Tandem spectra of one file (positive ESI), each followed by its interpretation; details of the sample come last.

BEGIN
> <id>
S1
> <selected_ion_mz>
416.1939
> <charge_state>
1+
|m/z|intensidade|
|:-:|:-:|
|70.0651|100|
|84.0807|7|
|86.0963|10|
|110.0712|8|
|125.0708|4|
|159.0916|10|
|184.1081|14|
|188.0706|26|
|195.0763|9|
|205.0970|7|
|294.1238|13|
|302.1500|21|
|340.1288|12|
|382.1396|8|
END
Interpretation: [M+H]+ of C20H25N5O5; probably NC(=O)CC(N)C(=O)N1CCCC1C(=O)NC(Cc1c[nH]c2ccccc12)C(=O)O or a near isomer. Class: Carboxylic acids and derivatives. (p = 0.70). Observed at 3.3 min.
Chance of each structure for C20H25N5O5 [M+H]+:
  NC(=O)CC(N)C(=O)N1CCCC1C(=O)NC(Cc1c[nH]c2ccccc12)C(=O)O: 70%
  something else: 30%
Assigned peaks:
  70.0651 C4H8N+
  84.0807 C5H10N+
  86.0963 C5H12N+
  110.0712 C5H8N3+
  125.0708 C6H9N2O+
  159.0916 C10H11N2+
  184.1081 C8H14N3O2+
  188.0706 C11H10NO2+
  195.0763 C9H11N2O3+
  205.0970 C11H13N2O2+
  294.1238 C17H16N3O2+
  302.1500 C16H20N3O3+
  340.1288 C18H18N3O4+ (loss of C2H8N2O)

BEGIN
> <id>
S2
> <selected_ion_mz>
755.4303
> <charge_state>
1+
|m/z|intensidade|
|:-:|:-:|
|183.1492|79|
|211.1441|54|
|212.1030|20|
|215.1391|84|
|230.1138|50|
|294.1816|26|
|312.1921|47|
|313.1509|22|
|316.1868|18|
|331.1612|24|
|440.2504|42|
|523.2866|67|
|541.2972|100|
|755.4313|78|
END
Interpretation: Formula candidates: C33H63N4O15+, score 0.09. Observed at 3.3 min.

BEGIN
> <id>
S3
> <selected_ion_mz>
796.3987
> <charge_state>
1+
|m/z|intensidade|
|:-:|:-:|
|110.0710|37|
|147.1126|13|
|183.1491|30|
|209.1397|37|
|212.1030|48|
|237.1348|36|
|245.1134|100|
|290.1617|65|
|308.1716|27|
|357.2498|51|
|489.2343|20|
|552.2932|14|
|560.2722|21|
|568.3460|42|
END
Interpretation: Low-mass fragments fit 147.1126 C6H15N2O2+, 110.0710 C5H8N3+. Commonly read as 110.0710 (histidine immonium), though other structures fit. Observed at 3.3 min.

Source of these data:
Sample origin: Escherichia coli
Acquired on: Orbitrap ID-X
Study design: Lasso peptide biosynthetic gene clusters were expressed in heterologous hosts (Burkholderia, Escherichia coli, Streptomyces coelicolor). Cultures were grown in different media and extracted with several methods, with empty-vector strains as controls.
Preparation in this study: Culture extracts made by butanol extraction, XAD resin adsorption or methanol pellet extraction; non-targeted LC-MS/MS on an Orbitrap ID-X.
Medium: LB
Extract: XAD resin
Method: Orbitrap ID-X LC-MS/MS
Data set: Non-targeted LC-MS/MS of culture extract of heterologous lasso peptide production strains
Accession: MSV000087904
